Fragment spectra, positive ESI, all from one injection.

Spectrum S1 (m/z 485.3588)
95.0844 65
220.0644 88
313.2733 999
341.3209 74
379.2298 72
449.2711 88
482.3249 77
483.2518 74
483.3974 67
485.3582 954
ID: Formula candidates: C26H49N2O6+ 0.09. RT 7.3 min.

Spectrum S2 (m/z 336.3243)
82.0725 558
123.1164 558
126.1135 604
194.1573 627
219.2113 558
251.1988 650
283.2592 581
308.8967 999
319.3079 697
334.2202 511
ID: Ion formula probably C22H42NO+. This scan alone may not settle the call. RT 7.9 min.

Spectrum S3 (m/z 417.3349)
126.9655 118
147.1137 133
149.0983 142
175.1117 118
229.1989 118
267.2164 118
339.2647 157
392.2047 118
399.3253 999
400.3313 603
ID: Composition C27H45O3+; not identified further. This scan alone may not settle the call. Estimated probability 0.93. RT 6.8 min.
Peak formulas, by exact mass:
- 175.1117: C12H15O+
- 399.3253: C27H43O2+
Structure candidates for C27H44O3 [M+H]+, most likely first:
- Tacalcitol, C=C1C(=CC=C2CCCC3(C)C2CCC3C(C)CCC(O)C(C)C)CC(O)CC1O, p=0.08
- 3-hydroxy-5-cholestenoic acid, CC(CCCC(C)C1CCC2C3CC=C4CC(O)CCC4(C)C3CCC12C)C(=O)O, p=0.06
- none of these, p=0.86

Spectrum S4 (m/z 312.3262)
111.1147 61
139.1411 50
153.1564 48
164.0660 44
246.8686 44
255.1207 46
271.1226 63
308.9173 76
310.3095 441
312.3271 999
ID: Ion formula probably C20H42NO+. RT 8.0 min.

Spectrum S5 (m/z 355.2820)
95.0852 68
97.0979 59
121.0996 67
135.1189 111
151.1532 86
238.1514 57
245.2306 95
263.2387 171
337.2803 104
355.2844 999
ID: Composition C21H39O4+; not identified further. This scan alone may not settle the call. RT 6.7 min.

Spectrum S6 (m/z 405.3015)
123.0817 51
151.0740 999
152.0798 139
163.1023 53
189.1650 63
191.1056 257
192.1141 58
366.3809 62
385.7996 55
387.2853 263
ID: Ion formula probably C25H41O4+. This scan alone may not settle the call. RT 6.7 min.

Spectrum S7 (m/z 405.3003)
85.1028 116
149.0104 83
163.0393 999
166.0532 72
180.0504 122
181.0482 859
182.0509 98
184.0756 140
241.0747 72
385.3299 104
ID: Likely formula C25H40O4 ([M+H]+, ion C25H41O4+). This scan alone may not settle the call. Estimated probability 0.87. RT 8.2 min.
Peak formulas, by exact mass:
- 163.0393: C9H7O3+
- 181.0482: C9H9O4+
Structure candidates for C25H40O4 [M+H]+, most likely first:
- hexadecyl 3-(3,4-dihydroxyphenyl)prop-2-enoate, CCCCCCCCCCCCCCCCOC(=O)C=Cc1ccc(O)c(O)c1, p=0.37
- 3-[3,4-di(octan-2-yloxy)phenyl]prop-2-enoic acid, CCCCCCC(C)Oc1ccc(C=CC(=O)O)cc1OC(C)CCCCCC, p=0.03
- none of these, p=0.60

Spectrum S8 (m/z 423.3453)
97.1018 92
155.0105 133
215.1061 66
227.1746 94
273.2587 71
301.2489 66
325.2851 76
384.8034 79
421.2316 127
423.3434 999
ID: Composition C24H48NaO4+; not identified further. Another ion of the same compound would help confirm this. RT 7.7 min.

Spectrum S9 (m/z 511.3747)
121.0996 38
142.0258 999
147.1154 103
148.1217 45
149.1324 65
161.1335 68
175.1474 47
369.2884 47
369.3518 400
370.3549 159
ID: [M+H]+ of C29H52NO4P; probably CC(C)CCCC(C)C1CCC2C3CC=C4CC(OP(=O)(O)OCCN)CCC4(C)C3CCC12C or a near isomer. The selected precursor is its M+1 isotope peak. Estimated probability 0.71. RT 6.7 min.

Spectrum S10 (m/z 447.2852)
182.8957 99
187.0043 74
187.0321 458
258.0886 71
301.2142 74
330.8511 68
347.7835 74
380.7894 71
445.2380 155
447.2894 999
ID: Ion formula probably C28H40NaO3+. This scan alone may not settle the call. RT 8.1 min.

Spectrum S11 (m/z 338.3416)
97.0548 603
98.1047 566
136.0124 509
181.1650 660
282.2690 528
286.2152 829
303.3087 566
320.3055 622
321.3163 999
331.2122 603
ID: Ion formula probably C22H44NO+. RT 7.0 min.

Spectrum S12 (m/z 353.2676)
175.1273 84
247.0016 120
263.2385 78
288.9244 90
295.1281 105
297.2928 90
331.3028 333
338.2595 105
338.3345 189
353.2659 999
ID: Ion formula probably C21H37O4+. This scan alone may not settle the call. RT 7.0 min.

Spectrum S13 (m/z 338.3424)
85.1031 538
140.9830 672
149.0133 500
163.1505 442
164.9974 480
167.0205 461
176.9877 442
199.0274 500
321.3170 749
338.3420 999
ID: Ion formula probably C22H44NO+. RT 7.6 min.

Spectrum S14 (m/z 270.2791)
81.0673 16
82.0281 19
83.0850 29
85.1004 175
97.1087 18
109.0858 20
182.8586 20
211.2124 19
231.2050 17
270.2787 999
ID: Ion formula probably C17H36NO+. Estimated probability 0.87. RT 7.5 min.
Peak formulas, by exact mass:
- 83.0850: C6H11+
- 85.1004: C6H13+
- 270.2787: C17H36NO+ precursor

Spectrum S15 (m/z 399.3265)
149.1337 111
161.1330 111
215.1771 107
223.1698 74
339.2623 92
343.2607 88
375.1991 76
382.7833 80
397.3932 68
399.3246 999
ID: Ion formula probably C27H43O2+. RT 6.8 min.

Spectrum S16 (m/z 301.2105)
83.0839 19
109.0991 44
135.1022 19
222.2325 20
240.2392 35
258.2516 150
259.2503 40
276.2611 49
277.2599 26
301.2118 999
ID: By mass alone: 135.1022 C6H15O3+. RT 7.5 min.

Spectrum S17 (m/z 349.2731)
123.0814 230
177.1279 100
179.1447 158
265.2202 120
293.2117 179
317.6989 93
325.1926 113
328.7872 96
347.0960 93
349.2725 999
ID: Composition C22H37O3+; not identified further. This scan alone may not settle the call. RT 7.2 min.

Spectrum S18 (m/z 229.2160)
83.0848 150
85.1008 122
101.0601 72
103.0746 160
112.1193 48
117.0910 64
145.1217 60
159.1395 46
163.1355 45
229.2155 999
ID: Likely formula C14H28O2 ([M+H]+, ion C14H29O2+). Estimated probability 0.79. RT 6.8 min.
Peak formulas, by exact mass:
- 83.0848: C6H11+
- 85.1008: C6H13+
- 101.0601: C5H9O2+
- 103.0746: C5H11O2+
- 117.0910: C6H13O2+
- 145.1217: C8H17O2+
- 229.2155: C14H29O2+ precursor
Structure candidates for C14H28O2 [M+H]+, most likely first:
- Methyl tridecanoate, CCCCCCCCCCCCC(=O)OC, p=0.21
- Ethyl dodecanoate, CCCCCCCCCCCC(=O)OCC, p=0.12
- Dodecyl acetate, CCCCCCCCCCCCOC(C)=O, p=0.04
- none of these, p=0.63

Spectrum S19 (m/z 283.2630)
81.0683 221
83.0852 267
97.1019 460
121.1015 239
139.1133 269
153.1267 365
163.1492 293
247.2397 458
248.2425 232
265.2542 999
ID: Composition C18H35O2+; not identified further. This scan alone may not settle the call. Estimated probability 0.98. RT 7.6 min.
Peak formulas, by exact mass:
- 83.0852: C6H11+
- 97.1019: C7H13+
- 121.1015: C9H13+
- 153.1267: C10H17O+
- 265.2542: C18H33O+

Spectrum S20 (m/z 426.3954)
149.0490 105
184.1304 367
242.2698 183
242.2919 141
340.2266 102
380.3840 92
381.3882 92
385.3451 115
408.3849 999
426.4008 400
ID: Ion formula probably C26H52NO3+. RT 7.7 min.

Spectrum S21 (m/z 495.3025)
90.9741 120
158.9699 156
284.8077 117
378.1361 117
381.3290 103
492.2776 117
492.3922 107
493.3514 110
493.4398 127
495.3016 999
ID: Ion formula probably C29H45NaO3P+. Another ion of the same compound would help confirm this. RT 8.2 min.

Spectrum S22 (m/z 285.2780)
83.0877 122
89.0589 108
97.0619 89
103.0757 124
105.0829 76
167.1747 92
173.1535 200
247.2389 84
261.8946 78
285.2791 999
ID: Ion formula probably C18H37O2+. RT 8.0 min.

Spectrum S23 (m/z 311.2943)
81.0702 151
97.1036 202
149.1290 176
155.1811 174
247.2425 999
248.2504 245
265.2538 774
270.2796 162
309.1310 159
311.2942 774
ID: Likely formula C20H38O2 ([M+H]+, ion C20H39O2+). Estimated probability 0.77. RT 7.5 min.
Peak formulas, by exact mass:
- 81.0702: C6H9+
- 247.2425: C18H31+
- 265.2538: C18H33O+
- 311.2942: C20H39O2+ precursor

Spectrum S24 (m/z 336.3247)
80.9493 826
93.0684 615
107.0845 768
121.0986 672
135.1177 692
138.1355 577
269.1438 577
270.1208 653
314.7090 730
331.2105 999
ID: Ion formula probably C22H42NO+. This scan alone may not settle the call. Much of the strong signal is not assigned to this ion. RT 6.7 min.

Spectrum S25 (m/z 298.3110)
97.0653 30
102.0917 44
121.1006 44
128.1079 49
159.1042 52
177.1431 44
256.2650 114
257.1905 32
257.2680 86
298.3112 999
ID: Likely formula C19H39NO ([M+H]+, ion C19H40NO+). RT 7.8 min.

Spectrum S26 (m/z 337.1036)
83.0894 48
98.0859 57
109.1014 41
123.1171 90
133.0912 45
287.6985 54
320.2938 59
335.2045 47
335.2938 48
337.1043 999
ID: Ion formula probably C18H18NaO5+. This scan alone may not settle the call. RT 6.8 min.

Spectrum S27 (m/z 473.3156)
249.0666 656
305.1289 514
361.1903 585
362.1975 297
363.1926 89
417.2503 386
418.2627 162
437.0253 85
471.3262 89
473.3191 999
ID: Likely formula C29H45O3P ([M+H]+, ion C29H46O3P+). Likely class: Benzene and substituted derivatives. This scan alone may not settle the call. Estimated probability 0.70. RT 8.2 min.
Peak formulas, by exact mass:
- 249.0666: C13H14O3P+
- 305.1289: C17H22O3P+
- 361.1903: C21H30O3P+
- 473.3191: C29H46O3P+ precursor
Structure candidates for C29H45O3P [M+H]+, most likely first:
- bis(2,4-ditert-butylphenyl) methyl phosphite, COP(Oc1ccc(C(C)(C)C)cc1C(C)(C)C)Oc1ccc(C(C)(C)C)cc1C(C)(C)C, p=0.17
- CC(C)(C)c1ccc(OP(C)(=O)Oc2ccc(C(C)(C)C)cc2C(C)(C)C)c(C(C)(C)C)c1, p=0.15
- none of these, p=0.68

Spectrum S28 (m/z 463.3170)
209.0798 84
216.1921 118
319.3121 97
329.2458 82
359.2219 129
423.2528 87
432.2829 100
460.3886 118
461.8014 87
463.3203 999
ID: Ion formula probably C29H44NaO3+. Another ion of the same compound would help confirm this. RT 8.1 min.

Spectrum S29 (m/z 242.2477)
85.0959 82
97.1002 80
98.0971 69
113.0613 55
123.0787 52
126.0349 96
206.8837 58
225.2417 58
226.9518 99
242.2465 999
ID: Ion formula probably C15H32NO+. This scan alone may not settle the call. RT 7.4 min.

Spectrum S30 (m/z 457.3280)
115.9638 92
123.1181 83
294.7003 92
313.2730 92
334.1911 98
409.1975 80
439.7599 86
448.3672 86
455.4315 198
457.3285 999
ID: By mass alone: 123.1181 C9H15+. RT 6.8 min.

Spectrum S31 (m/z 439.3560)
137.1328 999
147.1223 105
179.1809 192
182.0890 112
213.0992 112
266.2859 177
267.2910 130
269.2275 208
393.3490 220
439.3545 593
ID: Ion formula probably C30H47O2+. Estimated probability 0.61. RT 6.9 min.
Peak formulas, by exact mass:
- 137.1328: C10H17+
- 179.1809: C13H23+
- 269.2275: C20H29+
- 393.3490: C29H45+
- 439.3545: C30H47O2+ precursor

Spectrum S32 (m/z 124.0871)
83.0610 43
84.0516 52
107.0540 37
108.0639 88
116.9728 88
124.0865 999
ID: Composition C6H10N3+; not identified further. RT 7.8 min.

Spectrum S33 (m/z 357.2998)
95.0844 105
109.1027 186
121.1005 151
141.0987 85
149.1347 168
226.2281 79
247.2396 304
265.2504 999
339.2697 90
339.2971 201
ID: Ion formula probably C21H41O4+. This scan alone may not settle the call. RT 7.2 min.

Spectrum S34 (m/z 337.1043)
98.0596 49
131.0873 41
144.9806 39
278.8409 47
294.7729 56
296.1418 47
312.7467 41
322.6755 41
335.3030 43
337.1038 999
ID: Ion formula probably C18H18NaO5+. This scan alone may not settle the call. RT 8.1 min.

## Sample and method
Organism: Homo sapiens
Instrument: impact
Extract: ethanol-water (9:1)
Method: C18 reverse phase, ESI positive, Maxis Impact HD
Material: feces
Time: day 18
Clinical group: healthy
Study: Malawi Legume Study
MassIVE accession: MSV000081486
